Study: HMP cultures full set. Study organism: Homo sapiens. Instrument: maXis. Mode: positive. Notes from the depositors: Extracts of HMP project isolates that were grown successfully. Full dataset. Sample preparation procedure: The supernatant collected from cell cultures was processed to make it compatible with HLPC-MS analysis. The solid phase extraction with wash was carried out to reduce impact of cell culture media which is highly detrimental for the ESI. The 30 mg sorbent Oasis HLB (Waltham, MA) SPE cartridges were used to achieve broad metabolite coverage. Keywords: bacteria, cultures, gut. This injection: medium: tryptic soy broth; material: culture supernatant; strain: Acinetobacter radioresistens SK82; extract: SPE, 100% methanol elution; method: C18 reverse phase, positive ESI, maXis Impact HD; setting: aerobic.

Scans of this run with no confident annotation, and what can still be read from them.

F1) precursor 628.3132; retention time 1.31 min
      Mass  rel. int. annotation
    84.073         16
   104.047        160
   105.051          9
   116.066          7
   129.097         43
   130.082         29
   141.099         14
   147.110         68
   148.112         11
   155.076         27
   183.076         12 C8H11N2O3+
   226.153         36
   238.116         17
   244.164        210 C11H22N3O3+
   245.166         17
   314.117         56
   315.121         12
   315.202         15 C14H27N4O4+
   385.155         18 C16H25N4O5S+
   386.157          7
   628.313       1000 precursor
Assignment: C27H46N7O8S+; most likely C27H45N7O8S as [M+H]+. No structure assigned. A better scan would help confirm this. Confidence 0.89.
Structure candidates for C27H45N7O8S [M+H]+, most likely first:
- 16% CSCCC(NC(=O)C(C)NC(=O)C1CCC(=O)N1)C(=O)NC(C)C(=O)N1CCCC1C(=O)NC(CCCCN)C(=O)O (in silico)
- 84% something else

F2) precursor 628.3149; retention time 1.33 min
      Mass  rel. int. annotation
    84.073         22
   101.100          7
   104.047        110
   129.097         26
   130.081         27
   141.101          9
   147.109         51
   155.076          8
   183.074         17
   220.108          7
   226.153         37 C11H20N3O2+
   227.138          6
   238.115          8 C6H16N5O5+
   244.164        196 C11H22N3O3+
   245.166         18
   314.118         47
   315.121         10
   315.204         21
   316.208          6
   385.155         14 C16H25N4O5S+
   626.382          8
   628.314       1000 precursor
Assignment: C27H46N7O8S+; most likely C27H45N7O8S as [M+H]+. No structure assigned. A better scan would help confirm this. Confidence 0.84.
Structure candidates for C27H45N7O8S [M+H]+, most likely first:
- 16% CSCCC(NC(=O)C(C)NC(=O)C1CCC(=O)N1)C(=O)NC(C)C(=O)N1CCCC1C(=O)NC(CCCCN)C(=O)O (in silico)
- 84% something else

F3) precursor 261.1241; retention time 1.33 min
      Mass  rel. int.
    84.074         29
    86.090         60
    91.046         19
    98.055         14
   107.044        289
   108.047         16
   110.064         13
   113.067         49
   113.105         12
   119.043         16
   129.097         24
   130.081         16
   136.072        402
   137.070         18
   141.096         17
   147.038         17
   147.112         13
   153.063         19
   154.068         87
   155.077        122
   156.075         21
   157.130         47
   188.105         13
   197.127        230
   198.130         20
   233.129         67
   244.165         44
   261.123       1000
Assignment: Composition C14H17N2O3+; not identified further. Possibly formed in the source.

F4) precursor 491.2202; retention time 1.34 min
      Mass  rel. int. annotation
    84.036         32
    84.075         45
   110.066        107
   116.065        123
   120.076         50 C3H10N3O2+
   129.097         83
   171.073         57
   182.043        146
   217.132         31
   229.154        581 C11H21N2O3+
   230.155         70
   244.127         88
   245.128         34
   246.044         34
   261.123         61 C14H17N2O3+
   263.069        126
   341.180         73
   360.688       1000
   361.190        365 C15H29N4O4S+
   361.690        142
   427.220         42
   488.254         45
Assignment: C20H35N4O8S+; most likely C20H34N4O8S as [M+H]+. No structure assigned. A better scan would help confirm this. Confidence 0.75.

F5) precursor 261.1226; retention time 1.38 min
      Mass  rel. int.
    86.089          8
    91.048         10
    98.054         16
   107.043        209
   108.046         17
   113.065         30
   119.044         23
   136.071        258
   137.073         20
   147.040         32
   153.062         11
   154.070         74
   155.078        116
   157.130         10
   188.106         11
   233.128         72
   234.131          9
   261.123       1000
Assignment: Composition C14H17N2O3+; not identified further. A better scan would help confirm this.

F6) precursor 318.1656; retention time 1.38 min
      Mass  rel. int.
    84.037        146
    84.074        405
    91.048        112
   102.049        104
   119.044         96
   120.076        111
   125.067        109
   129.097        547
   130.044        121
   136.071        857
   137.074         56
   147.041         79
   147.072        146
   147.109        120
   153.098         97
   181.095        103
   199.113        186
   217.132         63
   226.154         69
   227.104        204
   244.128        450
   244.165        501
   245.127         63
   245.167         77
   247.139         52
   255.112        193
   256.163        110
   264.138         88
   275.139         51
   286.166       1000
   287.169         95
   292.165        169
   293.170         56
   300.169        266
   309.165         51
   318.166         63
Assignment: Ion formula probably C13H24N3O6+. A better scan would help confirm this. Some main peaks are unassigned, so the spectrum may be mixed.

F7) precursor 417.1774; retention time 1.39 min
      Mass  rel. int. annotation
    84.073        192
    86.090        652
   110.066        104
   112.108        102
   120.074        153
   125.067        320
   130.061        329 C4H8N3O2+
   132.076        202 C4H10N3O2+
   136.072        183
   144.077        100 C5H10N3O2+
   159.089        449
   160.089         94
   169.130        325
   170.057        101
   183.148        320 C10H19N2O+
   197.126        575
   198.133        120
   211.138        257
   229.153        334
   244.125        112
   256.145        598
   257.151        102
   282.220         99
   284.138        496 C16H18N3O2+
   285.147        140 C18H21O3+
   303.099        364 C18H13N3O2+•
   310.212        310
   312.167        107
   316.187       1000 C17H24N4O2+•
   317.186        247 C18H25N2O3+ loss of C2N2O3
   317.687        131
   318.193        215
   320.125        592
   365.184        106
   415.255        916
   417.177        802 precursor
Assignment: [M+H]+ of C20H24N4O6; probably O=C(O)CC(NC(=O)C(Cc1c[nH]c2ccccc12)NC(=O)C1CCCN1)C(=O)O or a near isomer. Confidence 0.74.
Structure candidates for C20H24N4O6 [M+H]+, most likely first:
- 74% O=C(O)CC(NC(=O)C(Cc1c[nH]c2ccccc12)NC(=O)C1CCCN1)C(=O)O
- 26% something else

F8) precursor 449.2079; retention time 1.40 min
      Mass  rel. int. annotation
    84.074        120
   104.047        851
   107.045         86 C2H7N2O3+
   116.065        536
   129.097        313
   130.045        118
   130.082        423
   136.072        548 C3H10N3O3+
   141.061         96
   147.072        188
   157.093        149
   173.089         73
   175.104        228
   183.146         72
   185.089        583
   203.101        450 C8H15N2O4+
   227.102         71 C10H15N2O4+
   244.128        661 C10H18N3O4+
   244.164         95 C11H22N3O3+
   245.129         72
   247.110        806 C10H19N2O3S+
   248.112        113
   256.166         78 C12H22N3O3+
   261.122       1000
   262.122        158 C10H20N3O3S+
   286.166        293
   300.171         95
   316.132        649 C13H22N3O4S+
   317.132         72
   317.682        638
   318.168        632
   318.669        170
   334.144        125
   343.194         78 C15H27N4O5+
   391.233        130
   449.206         68 precursor
Assignment: Ion formula probably C18H33N4O7S+. A better scan would help confirm this. Confidence 0.68.
Structure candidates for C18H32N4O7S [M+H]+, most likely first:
- 16% CSCCC(NC(=O)C(NC(=O)C(N)C(C)O)C(C)O)C(=O)N1CCCC1C(=O)O
- 84% something else

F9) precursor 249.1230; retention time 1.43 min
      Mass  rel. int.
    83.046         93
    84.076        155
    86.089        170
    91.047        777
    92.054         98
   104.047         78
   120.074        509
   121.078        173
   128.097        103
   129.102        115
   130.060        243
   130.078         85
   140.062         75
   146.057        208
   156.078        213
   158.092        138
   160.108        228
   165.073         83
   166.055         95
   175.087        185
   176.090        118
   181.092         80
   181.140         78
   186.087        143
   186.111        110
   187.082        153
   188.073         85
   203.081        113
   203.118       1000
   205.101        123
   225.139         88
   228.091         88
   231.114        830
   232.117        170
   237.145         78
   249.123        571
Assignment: C13H17N2O3+; most likely C13H16N2O3 as [M+H]+. No structure assigned.

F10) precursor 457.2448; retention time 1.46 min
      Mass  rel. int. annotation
   107.043         77
   136.071        202 C3H10N3O3+
   154.070         57 C4H12NO5+
   155.077         65
   169.129         33
   197.126        664
   198.128         61
   233.129         34
   261.122       1000 C14H17N2O3+
   262.125        162
Assignment: [M+H]+ of C24H32N4O5; a weak lead is Mabetailiamide, CC(C)C1NC(=O)C2CCCN2C(=O)C(Cc2ccc(O)cc2)NC(=O)C2CCCN2C1=O or something close to it. Confidence 0.59.
Structure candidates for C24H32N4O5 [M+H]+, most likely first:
- 59% Mabetailiamide, CC(C)C1NC(=O)C2CCCN2C(=O)C(Cc2ccc(O)cc2)NC(=O)C2CCCN2C1=O
- 41% something else

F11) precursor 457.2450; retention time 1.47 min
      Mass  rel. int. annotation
   107.044         69 C2H7N2O3+
   136.071        203 C3H10N3O3+
   154.070         61 C4H12NO5+
   155.078         94
   169.131         48
   197.126        698
   198.129         56
   261.122       1000 C14H17N2O3+
   262.126        153
Assignment: [M+H]+ of C24H32N4O5; a weak lead is Mabetailiamide, CC(C)C1NC(=O)C2CCCN2C(=O)C(Cc2ccc(O)cc2)NC(=O)C2CCCN2C1=O or something close to it. Confidence 0.59.
Structure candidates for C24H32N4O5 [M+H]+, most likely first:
- 59% Mabetailiamide, CC(C)C1NC(=O)C2CCCN2C(=O)C(Cc2ccc(O)cc2)NC(=O)C2CCCN2C1=O
- 41% something else

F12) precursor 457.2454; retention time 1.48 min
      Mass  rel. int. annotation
   107.043         94
   136.072        220 C3H10N3O3+
   154.070         87 C4H12NO5+
   155.078         79
   169.130         53
   197.127        593 C10H17N2O2+
   198.128         76
   261.122       1000 C14H17N2O3+
   262.126        164
Assignment: [M+H]+ of C24H32N4O5; a weak lead is Mabetailiamide, CC(C)C1NC(=O)C2CCCN2C(=O)C(Cc2ccc(O)cc2)NC(=O)C2CCCN2C1=O or something close to it. Confidence 0.59.
Structure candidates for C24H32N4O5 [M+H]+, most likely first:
- 59% Mabetailiamide, CC(C)C1NC(=O)C2CCCN2C(=O)C(Cc2ccc(O)cc2)NC(=O)C2CCCN2C1=O
- 41% something else

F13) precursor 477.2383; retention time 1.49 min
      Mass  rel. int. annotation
   124.035         37
   150.052        102
   151.059        101 C5H11O5+
   157.094        117
   168.061        105 C3H10N3O5+
   205.061         33
   214.052        266 C9H12NO3S+
   229.153       1000 C11H21N2O3+
   230.110         87
   230.156         94
   249.089        500
   250.093         46
   280.099         38
   283.105        182
   413.236         35
   477.239         88 precursor
Assignment: C20H37N4O7S+; most likely C20H36N4O7S as [M+H]+. No structure assigned. Confidence 0.90.
Structure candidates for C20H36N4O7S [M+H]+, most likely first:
- 8% CCC(C)C(NC(=O)C1CCCN1C(=O)C(CCS(C)=O)NC(=O)C(N)C(C)O)C(=O)O (in silico)
- 3% CC(C)CC(NC(=O)C1CCCN1C(=O)C(CCS(C)=O)NC(=O)C(N)C(C)O)C(=O)O (in silico)
- 89% something else

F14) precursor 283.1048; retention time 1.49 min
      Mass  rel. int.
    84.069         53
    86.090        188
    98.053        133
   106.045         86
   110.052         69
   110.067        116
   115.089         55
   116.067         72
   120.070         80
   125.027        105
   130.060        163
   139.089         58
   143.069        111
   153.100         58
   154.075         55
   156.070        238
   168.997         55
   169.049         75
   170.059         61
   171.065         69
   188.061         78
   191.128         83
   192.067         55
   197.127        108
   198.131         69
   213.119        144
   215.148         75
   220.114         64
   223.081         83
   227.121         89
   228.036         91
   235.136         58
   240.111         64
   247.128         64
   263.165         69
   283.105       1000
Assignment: Composition C14H16N2NaO3+; not identified further. Another ion of the same compound would help confirm this.

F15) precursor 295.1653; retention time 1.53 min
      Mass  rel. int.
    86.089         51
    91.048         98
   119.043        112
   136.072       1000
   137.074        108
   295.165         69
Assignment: [M+H]+ of C15H22N2O4; probably H-Tyr-Leu-OH, CC(C)CC(NC(=O)C(N)Cc1ccc(O)cc1)C(=O)O or a near isomer. A better scan would help confirm this. Confidence 0.76.
Structure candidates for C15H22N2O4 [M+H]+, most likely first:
- 14% H-Tyr-Leu-OH, CC(C)CC(NC(=O)C(N)Cc1ccc(O)cc1)C(=O)O
- 11% H-Tyr-Ile-OH, CCC(C)C(NC(=O)C(N)Cc1ccc(O)cc1)C(=O)O
- 75% something else

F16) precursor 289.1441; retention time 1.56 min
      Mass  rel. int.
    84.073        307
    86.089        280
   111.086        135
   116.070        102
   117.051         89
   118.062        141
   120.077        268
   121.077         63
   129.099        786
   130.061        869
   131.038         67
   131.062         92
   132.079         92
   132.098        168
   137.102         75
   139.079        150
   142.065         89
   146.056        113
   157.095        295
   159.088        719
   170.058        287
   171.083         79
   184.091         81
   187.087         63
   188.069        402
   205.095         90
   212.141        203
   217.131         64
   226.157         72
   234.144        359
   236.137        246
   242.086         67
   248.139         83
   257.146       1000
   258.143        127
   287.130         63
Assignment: Fragments with one fitting formula: 142.065 C10H8N+.
